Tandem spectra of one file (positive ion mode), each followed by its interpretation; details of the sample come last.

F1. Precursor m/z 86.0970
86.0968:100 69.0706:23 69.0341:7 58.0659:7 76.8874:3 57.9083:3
C5H12N+; most likely C5H11N as [M+H]+. No structure assigned. tR 6.5 min.
Fragment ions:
58.0659: C3H8N+
69.0706: C5H9+
86.0968: precursor
Ranked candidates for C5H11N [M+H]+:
Piperidine, C1CCNCC1 (20%)
3-methylbutan-1-imine, CC(C)CC=N (10%)
2-methylbutan-1-imine, CCC(C)C=N (4%)
something else (66%)

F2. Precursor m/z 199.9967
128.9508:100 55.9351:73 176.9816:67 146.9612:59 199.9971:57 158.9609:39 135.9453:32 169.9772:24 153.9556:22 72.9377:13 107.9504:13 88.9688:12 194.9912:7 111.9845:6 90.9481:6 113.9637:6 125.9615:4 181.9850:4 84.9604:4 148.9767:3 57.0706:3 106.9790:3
Reads as inorganic or metal-containing ion. tR 6.5 min.

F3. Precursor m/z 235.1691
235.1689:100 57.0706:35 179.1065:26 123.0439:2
Tentatively 3,5-Ditert-butyl-4-hydroxybenzaldehyde, CC(C)(C)c1cc(C=O)cc(C(C)(C)C)c1O or a related isomer (C15H22O2, [M+H]+). tR 6.4 min.
Fragment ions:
57.0706: C4H9+
123.0439: C7H7O2+
179.1065: C11H15O2+
235.1689: precursor
Ranked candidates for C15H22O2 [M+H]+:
3,5-Ditert-butyl-4-hydroxybenzaldehyde, CC(C)(C)c1cc(C=O)cc(C(C)(C)C)c1O (46%)
3,5-Di-tert-butylsalicylaldehyde, CC(C)(C)c1cc(C=O)c(O)c(C(C)(C)C)c1 (6%)
something else (48%)

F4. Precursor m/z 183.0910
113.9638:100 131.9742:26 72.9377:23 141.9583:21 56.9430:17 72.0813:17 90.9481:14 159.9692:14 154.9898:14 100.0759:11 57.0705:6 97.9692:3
Reads as inorganic or metal-containing ion. This scan alone may not settle the call. tR 6.5 min.

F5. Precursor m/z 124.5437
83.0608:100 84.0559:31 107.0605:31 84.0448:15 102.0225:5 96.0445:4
Formula: undetermined. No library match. tR 6.3 min.

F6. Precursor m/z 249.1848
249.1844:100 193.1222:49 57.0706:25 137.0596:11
[M+H]+ of C16H24O2, probably 3',5'-Bis(tert-butyl)-4'-hydroxyacetophenone, CC(=O)c1cc(C(C)(C)C)c(O)c(C(C)(C)C)c1. tR 6.4 min.
Fragment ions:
57.0706: C4H9+ (piece *C(C)(C)C)
137.0596: C8H9O2+
193.1222: C12H17O2+ (piece *c1cc(C(C)=O)cc(C(C)(C)C)c1O)
249.1844: precursor
Ranked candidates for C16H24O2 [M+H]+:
3',5'-Bis(tert-butyl)-4'-hydroxyacetophenone, CC(=O)c1cc(C(C)(C)C)c(O)c(C(C)(C)C)c1 (76%)
1-(3,5-ditert-butyl-2-hydroxyphenyl)ethanone, CC(=O)c1cc(C(C)(C)C)cc(C(C)(C)C)c1O (3%)
7-tert-butyl-2,2,8-trimethyl-3,4-dihydrochromen-6-ol, Cc1c2c(cc(O)c1C(C)(C)C)CCC(C)(C)O2 (3%)
something else (18%)

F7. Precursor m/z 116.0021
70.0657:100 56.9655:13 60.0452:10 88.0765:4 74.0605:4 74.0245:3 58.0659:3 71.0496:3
Formula: undetermined. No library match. tR 6.5 min.

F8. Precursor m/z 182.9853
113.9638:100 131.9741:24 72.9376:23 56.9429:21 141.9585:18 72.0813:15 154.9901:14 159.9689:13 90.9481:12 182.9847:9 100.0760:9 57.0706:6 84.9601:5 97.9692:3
Reads as inorganic or metal-containing ion. tR 6.5 min.

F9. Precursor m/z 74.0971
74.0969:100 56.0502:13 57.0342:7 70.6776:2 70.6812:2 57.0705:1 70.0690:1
Best ion formula, uncertain: C4H12N+. tR 6.4 min.

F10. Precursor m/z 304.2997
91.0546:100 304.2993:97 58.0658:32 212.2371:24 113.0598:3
Tentatively Benzododecinium, CCCCCCCCCCCC[N+](C)(C)Cc1ccccc1 or a related isomer (C21H38N, [M]+). tR 6.3 min.
Fragment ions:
58.0658: C3H8N+
91.0546: C7H7+
212.2371: C14H30N+
304.2993: precursor
Ranked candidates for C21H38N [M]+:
Benzododecinium, CCCCCCCCCCCC[N+](C)(C)Cc1ccccc1 (63%)
something else (37%)

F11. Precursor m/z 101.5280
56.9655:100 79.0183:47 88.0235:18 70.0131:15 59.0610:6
Formula: undetermined. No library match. tR 6.5 min.

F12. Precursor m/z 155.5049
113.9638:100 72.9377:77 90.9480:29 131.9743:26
Reads as inorganic or metal-containing ion. tR 6.5 min.

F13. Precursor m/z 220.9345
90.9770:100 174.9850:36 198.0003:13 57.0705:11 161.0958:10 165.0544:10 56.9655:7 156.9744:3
Reads as inorganic or metal-containing ion. tR 6.5 min.

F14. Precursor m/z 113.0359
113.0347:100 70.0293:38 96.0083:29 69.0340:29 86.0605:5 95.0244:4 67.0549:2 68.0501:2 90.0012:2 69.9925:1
[M+H]+ of C4H4N2O2; best candidate, uncertain: Uracil, O=c1cc[nH]c(=O)[nH]1. tR 6.3 min.
Fragment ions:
70.0293: C3H4NO+
95.0244: C4H3N2O+
96.0083: C4H2NO2+
113.0347: precursor
Ranked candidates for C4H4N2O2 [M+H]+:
Uracil, O=c1cc[nH]c(=O)[nH]1 (52%)
something else (48%)

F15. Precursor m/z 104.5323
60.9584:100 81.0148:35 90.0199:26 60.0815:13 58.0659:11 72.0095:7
Formula: undetermined. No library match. tR 6.4 min.

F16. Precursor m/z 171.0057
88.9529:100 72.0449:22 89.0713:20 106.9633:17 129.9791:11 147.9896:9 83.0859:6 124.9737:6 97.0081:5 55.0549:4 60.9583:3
Formula: undetermined. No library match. tR 6.5 min.

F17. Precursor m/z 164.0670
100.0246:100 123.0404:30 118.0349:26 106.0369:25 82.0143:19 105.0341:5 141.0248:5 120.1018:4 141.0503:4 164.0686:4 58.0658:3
Likely magnesium adduct ion: MgC6H10N3O+. tR 6.5 min.

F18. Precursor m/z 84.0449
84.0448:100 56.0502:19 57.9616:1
C4H6NO+; most likely C4H5NO as [M+H]+. No structure assigned. This scan alone may not settle the call. tR 6.3 min.
Fragment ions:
56.0502: C3H6N+
84.0448: precursor

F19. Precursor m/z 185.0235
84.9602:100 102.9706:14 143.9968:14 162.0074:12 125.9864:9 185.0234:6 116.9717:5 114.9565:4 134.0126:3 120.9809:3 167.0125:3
Likely calcium adduct ion: CaC5H9N2O3+. tR 6.4 min.

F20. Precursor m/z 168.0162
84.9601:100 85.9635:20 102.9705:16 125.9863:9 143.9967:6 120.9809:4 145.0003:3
Reads as inorganic or metal-containing ion. tR 6.3 min.

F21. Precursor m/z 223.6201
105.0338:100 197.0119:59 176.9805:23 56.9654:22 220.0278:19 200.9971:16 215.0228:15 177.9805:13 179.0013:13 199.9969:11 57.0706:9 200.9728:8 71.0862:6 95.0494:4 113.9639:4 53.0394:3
Formula: undetermined. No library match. tR 6.3 min.

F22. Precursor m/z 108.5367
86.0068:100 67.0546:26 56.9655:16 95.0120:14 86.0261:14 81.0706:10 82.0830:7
Formula: undetermined. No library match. tR 6.3 min.

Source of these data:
MS platform: Q Exactive Plus
State: OK
Extract: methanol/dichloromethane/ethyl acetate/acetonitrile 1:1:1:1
Material: backyard soil
Setting: city: McLoud
Method: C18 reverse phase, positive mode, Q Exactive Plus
Dataset: Universtiy of Oklahoma USA soils 2019
Repository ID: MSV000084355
